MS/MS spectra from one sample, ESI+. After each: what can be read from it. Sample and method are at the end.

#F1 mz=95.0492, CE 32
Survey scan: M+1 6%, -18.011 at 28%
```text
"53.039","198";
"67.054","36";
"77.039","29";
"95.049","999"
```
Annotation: Ion C6H7O+, likely [M+H]+ of C6H6O; structure open. Confidence 0.88. Retention 203 s.
Structure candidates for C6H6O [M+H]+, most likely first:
- Phenol, Oc1ccccc1, p=21%
- not listed, p=79%
Peak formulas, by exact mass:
- 53.039 C4H5+
- 67.054 C5H7+
- 77.039 C6H5+
- 95.049 C6H7O+ precursor

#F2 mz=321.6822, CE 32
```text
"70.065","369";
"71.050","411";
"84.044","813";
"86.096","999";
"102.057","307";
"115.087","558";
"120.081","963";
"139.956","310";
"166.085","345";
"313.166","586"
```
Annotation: Fragments with one fitting formula: 120.081 C8H10N+, 86.096 C5H12N+, 84.044 C4H6NO+, 70.065 C4H8N+. Often a marker: 120.081 (phenylalanine immonium), 86.096 (leucine or isoleucine immonium), 84.044 (glutamate or glutamine fragment); isomers are possible. No confident formula. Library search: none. Retention 201 s.

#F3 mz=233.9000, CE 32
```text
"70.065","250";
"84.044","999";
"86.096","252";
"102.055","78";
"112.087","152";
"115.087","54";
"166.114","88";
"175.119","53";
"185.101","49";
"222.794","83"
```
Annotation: No confident formula. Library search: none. Retention 201 s.

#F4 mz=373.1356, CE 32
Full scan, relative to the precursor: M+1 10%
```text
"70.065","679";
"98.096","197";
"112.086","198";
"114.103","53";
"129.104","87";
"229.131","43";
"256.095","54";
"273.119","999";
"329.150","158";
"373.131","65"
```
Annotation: Fragments with one fitting formula: 98.096 C6H12N+, 70.065 C4H8N+. Often a marker: 70.065 (proline immonium); isomers are possible. Ranked ion formulas (unconfirmed): C14H21N4O8+ (54% of fragment height). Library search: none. Retention 197 s.

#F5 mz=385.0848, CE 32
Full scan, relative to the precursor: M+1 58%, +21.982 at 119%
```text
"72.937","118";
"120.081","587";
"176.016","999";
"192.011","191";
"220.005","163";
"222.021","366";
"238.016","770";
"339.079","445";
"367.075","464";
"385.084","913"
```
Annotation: Losses from the precursor: H2O to 367.075, CH2O2 to 339.079. Fragments with one fitting formula: 120.081 C8H10N+. Often a marker: 120.081 (phenylalanine immonium); isomers are possible. No confident formula. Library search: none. Retention 203 s.

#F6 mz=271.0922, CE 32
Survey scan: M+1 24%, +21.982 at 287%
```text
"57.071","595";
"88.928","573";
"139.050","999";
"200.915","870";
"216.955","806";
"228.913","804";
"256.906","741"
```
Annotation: Ion formula C11H15N2O6+; adduct and structure open. A better scan would help confirm this. Retention 207 s.

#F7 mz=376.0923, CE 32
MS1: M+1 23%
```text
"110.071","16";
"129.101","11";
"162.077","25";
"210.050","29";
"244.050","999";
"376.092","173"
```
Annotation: Tentatively O=S(=O)(O)CCNc1ncnc2c1ncn2C1OC(CO)C(O)C1O (C12H17N5O7S, [M+H]+). Confidence 0.57. Retention 205 s.
Structure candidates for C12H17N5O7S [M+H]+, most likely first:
- O=S(=O)(O)CCNc1ncnc2c1ncn2C1OC(CO)C(O)C1O, p=57%
- not listed, p=43%
Peak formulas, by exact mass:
- 244.050 C7H10N5O3S+
- 376.092 C12H18N5O7S+ precursor

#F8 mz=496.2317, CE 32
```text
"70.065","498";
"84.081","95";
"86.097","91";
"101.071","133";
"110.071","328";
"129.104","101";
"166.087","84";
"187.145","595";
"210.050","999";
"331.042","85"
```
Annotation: Fragments with one fitting formula: 110.071 C5H8N3+, 101.071 C4H9N2O+, 84.081 C5H10N+, 70.065 C4H8N+. Often a marker: 110.071 (histidine immonium), 70.065 (proline immonium); isomers are possible. No confident formula. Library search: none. Retention 202 s.

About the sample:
Species: Homo sapiens
MS platform: Thermo Q Exactive HF-X Orbitrap
Run details: material: seminal plasma; clinical group: low semen quality; birth outcome: Live birth; seminal quality: LSQ; chromatography: Reversed phase; Acquity UPLC HSS T3 C18 (100 x 2.1mm, 1.8um)
Study: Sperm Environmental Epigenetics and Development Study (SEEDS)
